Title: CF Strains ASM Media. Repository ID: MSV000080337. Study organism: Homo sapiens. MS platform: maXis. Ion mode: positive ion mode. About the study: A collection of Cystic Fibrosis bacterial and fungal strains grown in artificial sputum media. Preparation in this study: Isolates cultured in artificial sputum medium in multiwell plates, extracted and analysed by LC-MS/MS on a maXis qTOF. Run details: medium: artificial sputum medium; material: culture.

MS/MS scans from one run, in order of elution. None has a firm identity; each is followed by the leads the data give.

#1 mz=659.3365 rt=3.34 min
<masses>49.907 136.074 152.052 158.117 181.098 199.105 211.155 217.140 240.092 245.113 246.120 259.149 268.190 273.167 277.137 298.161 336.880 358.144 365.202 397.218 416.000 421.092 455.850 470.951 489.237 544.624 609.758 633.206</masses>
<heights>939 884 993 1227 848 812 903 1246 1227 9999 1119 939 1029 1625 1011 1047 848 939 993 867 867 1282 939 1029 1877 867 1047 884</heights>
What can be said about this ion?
Ion formula probably C27H47N8O11+. This spectrum alone may not be enough to confirm it. Estimated probability 0.71.
Fragment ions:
158.117 = C8H16NO2+
181.098 = C9H13N2O2+
211.155 = C10H19N4O+
217.140 = C7H17N6O2+
246.120 = C8H16N5O4+
273.167 = C10H21N6O3+
421.092 = C12H17N6O11+

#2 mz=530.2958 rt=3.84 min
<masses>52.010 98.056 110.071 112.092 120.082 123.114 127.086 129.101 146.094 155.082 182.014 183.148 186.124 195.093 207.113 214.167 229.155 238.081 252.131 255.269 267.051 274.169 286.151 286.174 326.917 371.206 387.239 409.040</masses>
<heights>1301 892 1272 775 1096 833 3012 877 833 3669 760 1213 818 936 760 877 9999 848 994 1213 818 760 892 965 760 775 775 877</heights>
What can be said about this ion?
Ion formula probably C27H40N5O6+. Estimated probability 0.58.
Fragment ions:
110.071 = C5H8N3+
155.082 = C7H11N2O2+
183.148 = C10H19N2O+
186.124 = C8H16N3O2+
195.093 = C13H11N2+
207.113 = C11H15N2O2+
214.167 = C9H20N5O+
229.155 = C11H21N2O3+
238.081 = C10H12N3O4+
252.131 = C7H18N5O5+
255.269 = C17H35O+
267.051 = C13H7N4O3+
286.151 = C11H20N5O4+
387.239 = C21H31N4O3+
Ranked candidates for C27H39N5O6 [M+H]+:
CCC(C)C(NC(=O)C1CCCN1C(=O)C(Cc1ccccc1)NC(=O)C1CCCN1C(=O)CN)C(=O)O: 0.20
CC(C)CC(NC(=O)C1CCCN1C(=O)C(Cc1ccccc1)NC(=O)C1CCCN1C(=O)CN)C(=O)O: 0.05
CC=C(NC(=O)C(C)N)C(=O)NC(Cc1ccccc1)C(=O)N1CCCC1C(=O)NC(CC(C)C)C(=O)O (in silico): 0.03
something else: 0.72

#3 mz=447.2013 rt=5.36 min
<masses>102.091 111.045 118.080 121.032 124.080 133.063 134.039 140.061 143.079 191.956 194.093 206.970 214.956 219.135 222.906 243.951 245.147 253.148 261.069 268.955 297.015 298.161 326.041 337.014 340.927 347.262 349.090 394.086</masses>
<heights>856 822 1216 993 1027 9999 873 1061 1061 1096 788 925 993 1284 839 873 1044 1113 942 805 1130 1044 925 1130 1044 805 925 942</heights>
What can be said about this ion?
Ion formula probably C24H31O8+. A better scan would help confirm this. Some main peaks are unassigned, so the spectrum may be mixed.

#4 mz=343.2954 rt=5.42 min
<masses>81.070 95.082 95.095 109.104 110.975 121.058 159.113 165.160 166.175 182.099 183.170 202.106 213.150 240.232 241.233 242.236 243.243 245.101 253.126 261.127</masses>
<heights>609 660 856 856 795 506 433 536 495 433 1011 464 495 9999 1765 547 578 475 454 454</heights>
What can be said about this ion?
Composition C19H39N2O3+; not identified further. A better scan would help confirm this. Estimated probability 0.96.
Fragment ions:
81.070 = C6H9+
159.113 = C7H15N2O2+
213.150 = C12H21O3+
240.232 = C15H30NO+
243.243 = C14H31N2O+

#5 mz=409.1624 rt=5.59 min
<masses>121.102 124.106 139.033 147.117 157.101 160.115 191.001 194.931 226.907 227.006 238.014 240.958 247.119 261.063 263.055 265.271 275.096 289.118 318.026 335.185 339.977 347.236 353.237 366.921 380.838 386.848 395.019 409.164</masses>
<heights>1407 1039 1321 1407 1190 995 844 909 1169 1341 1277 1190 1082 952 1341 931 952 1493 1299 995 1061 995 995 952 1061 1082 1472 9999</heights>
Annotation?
Ion formula probably C22H26NaO6+.

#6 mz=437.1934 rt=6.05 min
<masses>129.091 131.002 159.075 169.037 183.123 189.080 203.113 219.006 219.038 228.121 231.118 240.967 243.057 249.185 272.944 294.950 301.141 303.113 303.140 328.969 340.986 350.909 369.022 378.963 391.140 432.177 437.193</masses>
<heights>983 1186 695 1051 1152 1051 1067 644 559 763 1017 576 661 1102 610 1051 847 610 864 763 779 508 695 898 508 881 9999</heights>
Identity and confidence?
Ion formula probably C24H30NaO6+. A better scan would help confirm this.

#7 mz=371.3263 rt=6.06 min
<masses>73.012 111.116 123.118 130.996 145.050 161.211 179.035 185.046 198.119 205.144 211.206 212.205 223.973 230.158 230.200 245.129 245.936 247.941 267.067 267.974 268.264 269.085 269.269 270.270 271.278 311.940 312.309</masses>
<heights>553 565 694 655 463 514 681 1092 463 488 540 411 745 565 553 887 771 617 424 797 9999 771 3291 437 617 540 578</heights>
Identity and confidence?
Ion formula probably C21H43N2O3+. Estimated probability 0.58.
Fragment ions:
111.116 = C8H15+
123.118 = C9H15+
211.206 = C14H27O+
268.264 = C17H34NO+

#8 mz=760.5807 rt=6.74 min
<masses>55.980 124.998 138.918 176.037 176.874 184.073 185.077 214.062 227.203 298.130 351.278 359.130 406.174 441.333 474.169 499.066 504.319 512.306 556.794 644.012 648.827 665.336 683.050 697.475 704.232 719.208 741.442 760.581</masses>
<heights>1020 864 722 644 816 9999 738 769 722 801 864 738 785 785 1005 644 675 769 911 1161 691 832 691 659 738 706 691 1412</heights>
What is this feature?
Likely the lipid PC 34:1 (C42H82NO8P, [M+H]+). Estimated probability 0.90.
Fragment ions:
184.073 = C5H15NO4P+
214.062 = C9H13NO3P+
441.333 = C22H50O6P+
760.581 = C42H83NO8P+ (precursor)

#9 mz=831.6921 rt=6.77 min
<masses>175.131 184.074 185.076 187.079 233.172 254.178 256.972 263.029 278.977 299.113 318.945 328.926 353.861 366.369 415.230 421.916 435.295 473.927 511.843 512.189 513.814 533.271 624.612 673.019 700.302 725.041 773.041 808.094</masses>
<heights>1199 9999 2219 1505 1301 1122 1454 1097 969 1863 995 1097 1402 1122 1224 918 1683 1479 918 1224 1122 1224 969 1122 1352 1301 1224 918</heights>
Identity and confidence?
Ion formula probably C47H96N2O7P+. A better scan would help confirm this.

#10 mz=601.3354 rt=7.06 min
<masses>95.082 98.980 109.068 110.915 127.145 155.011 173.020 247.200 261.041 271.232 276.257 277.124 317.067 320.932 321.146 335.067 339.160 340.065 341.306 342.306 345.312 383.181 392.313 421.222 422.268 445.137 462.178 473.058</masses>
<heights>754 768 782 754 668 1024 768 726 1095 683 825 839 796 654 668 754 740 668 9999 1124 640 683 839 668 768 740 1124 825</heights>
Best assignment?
Likely the lipid LPI 18:0 (C27H53O12P, [M+H]+). Estimated probability 0.75.
Fragment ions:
155.011 = C3H8O5P+
173.020 = C3H10O6P+
261.041 = C13H9O6+
277.124 = C19H17O2+
321.146 = C14H26O6P+
341.306 = C21H41O3+
345.312 = C24H41O+
383.181 = C16H32O8P+
421.222 = C16H38O10P+

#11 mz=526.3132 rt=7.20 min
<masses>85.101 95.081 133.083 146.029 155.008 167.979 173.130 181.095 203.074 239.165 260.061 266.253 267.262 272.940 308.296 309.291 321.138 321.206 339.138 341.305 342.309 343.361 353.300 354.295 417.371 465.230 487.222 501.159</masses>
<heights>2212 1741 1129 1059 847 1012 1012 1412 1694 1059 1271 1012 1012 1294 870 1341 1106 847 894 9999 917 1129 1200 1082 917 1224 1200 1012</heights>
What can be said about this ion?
A weak lead: LPS 18:0, C24H48NO9P, [M+H]+. Estimated probability 0.58.
Fragment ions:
85.101 = C6H13+
239.165 = C14H23O3+
308.296 = C20H38NO+
341.305 = C21H41O3+

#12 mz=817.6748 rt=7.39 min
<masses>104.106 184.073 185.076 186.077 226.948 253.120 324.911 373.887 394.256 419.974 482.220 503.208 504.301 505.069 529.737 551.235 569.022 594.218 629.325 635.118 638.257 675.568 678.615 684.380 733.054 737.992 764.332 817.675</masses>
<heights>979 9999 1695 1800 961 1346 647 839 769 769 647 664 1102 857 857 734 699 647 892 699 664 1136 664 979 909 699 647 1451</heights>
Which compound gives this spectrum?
Likely the lipid PC O-38:2 (C46H90NO7P, [M+NH4]+). A better scan would help confirm this. Estimated probability 0.70.
Fragment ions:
104.106 = C5H14NO+
184.073 = C5H15NO4P+
675.568 = C39H80O6P+
678.615 = C39H85NO5P+
817.675 = C46H94N2O7P+ (precursor)

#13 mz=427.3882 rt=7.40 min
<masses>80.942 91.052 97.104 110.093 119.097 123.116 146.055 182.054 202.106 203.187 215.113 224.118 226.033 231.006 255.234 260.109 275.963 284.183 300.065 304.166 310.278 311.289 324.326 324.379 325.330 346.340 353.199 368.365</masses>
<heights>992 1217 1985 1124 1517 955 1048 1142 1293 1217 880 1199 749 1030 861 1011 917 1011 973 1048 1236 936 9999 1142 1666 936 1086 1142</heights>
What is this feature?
Composition C25H51N2O3+; not identified further. A better scan would help confirm this. Some main peaks are unassigned, so the spectrum may be mixed.

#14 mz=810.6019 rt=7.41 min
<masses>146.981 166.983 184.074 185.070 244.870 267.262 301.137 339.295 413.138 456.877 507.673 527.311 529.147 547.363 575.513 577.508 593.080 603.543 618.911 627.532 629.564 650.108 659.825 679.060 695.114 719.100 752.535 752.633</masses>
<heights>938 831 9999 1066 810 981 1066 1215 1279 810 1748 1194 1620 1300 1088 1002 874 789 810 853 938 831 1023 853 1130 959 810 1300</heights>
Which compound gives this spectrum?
Likely the lipid PC 38:4 (C46H84NO8P, [M+H]+). Estimated probability 0.75.
Fragment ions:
184.074 = C5H15NO4P+
527.311 = C28H48O7P+
575.513 = C34H72O4P+
627.532 = C41H71O4+

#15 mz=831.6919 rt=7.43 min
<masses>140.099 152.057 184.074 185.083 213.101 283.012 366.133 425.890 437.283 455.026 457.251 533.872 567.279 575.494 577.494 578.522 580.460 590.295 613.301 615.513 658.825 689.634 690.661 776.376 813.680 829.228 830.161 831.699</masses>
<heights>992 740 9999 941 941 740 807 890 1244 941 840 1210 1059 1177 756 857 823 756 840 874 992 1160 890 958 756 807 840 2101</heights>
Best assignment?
Ion formula probably C47H96N2O7P+.
Fragment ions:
184.074 = C5H15NO4P+
575.494 = C32H68N2O4P+
577.494 = C33H70O5P+
615.513 = C36H72O5P+
813.680 = C47H94N2O6P+
831.699 = C47H96N2O7P+ (precursor)

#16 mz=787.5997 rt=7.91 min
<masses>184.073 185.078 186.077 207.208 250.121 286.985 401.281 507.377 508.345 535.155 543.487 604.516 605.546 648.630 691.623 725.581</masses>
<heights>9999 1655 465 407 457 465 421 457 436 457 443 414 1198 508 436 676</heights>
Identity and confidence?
Ion formula probably C43H84N2O8P+. Estimated probability 0.75.
Fragment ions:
184.073 = C5H15NO4P+
648.630 = C42H82NO3+

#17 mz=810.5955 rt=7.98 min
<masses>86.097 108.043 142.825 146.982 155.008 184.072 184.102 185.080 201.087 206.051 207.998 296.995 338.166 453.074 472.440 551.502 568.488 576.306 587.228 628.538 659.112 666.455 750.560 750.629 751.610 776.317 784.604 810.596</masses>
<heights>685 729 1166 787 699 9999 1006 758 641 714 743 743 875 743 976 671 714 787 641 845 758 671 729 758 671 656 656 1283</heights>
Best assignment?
Likely formula C46H84NO8P ([M+H]+, ion C46H85NO8P+). Estimated probability 0.75.
Fragment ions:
86.097 = C5H12N+
184.072 = C5H15NO4P+
185.080 = C9H13O4+
201.087 = C6H18O5P+
551.502 = C35H67O4+
568.488 = C34H67NO3P+
628.538 = C37H75NO4P+
810.596 = C46H85NO8P+ (precursor)

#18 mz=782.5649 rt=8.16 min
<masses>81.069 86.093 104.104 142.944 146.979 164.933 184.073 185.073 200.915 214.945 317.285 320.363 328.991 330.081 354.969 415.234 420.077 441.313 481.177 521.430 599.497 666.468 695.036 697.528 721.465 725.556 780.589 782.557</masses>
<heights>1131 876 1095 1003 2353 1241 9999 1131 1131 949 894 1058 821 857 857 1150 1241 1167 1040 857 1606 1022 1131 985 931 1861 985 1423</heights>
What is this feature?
A weak lead: PC 36:4, C44H80NO8P, [M+H]+. Estimated probability 0.58.
Fragment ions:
81.069 = C6H9+
184.073 = C5H15NO4P+
317.285 = C22H37O+
441.313 = C25H46O4P+
521.430 = C29H62O5P+
666.468 = C41H65NO4P+

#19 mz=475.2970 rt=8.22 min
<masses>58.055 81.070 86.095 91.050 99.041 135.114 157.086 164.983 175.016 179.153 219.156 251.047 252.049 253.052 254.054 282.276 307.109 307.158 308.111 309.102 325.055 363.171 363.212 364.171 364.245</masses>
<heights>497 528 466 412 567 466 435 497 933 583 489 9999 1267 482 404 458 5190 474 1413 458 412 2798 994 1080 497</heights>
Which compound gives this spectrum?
Likely formula C28H43O4P ([M+H]+, ion C28H44O4P+). Estimated probability 0.77.
Fragment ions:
81.070 = C6H9+
175.016 = C6H8O4P+
251.047 = C12H12O4P+
307.109 = C16H20O4P+
363.171 = C20H28O4P+
Ranked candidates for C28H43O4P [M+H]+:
CC(C)(C)CC(C)(C)c1ccc(OP(=O)(O)Oc2ccc(C(C)(C)CC(C)(C)C)cc2)cc1: 0.29
bis(4-tert-butylphenyl) 2-ethylhexyl phosphate, CCCCC(CC)COP(=O)(Oc1ccc(C(C)(C)C)cc1)Oc1ccc(C(C)(C)C)cc1: 0.17
bis(2,4-ditert-butylphenyl) hydrogen phosphate, CC(C)(C)c1ccc(OP(=O)(O)Oc2ccc(C(C)(C)C)cc2C(C)(C)C)c(C(C)(C)C)c1: 0.03
something else: 0.51
